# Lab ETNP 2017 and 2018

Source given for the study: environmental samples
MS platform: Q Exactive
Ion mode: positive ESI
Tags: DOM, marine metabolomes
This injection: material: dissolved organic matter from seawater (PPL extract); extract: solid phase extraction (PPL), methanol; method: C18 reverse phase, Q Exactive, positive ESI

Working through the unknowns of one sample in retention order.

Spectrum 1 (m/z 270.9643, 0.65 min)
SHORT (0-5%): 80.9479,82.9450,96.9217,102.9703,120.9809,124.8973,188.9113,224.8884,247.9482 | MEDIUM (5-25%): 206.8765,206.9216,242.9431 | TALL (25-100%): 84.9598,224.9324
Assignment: Likely inorganic or metal-containing ion.

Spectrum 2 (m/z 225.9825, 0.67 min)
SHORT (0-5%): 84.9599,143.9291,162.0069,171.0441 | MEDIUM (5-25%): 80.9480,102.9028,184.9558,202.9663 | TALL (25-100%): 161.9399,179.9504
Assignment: Likely inorganic or metal-containing ion.

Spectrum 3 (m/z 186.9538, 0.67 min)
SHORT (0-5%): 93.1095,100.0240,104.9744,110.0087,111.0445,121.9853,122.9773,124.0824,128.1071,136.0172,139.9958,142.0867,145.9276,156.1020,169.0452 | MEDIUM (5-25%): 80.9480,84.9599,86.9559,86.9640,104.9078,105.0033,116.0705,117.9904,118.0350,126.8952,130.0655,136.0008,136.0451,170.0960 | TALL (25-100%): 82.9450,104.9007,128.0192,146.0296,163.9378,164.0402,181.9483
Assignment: No confident formula. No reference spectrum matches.
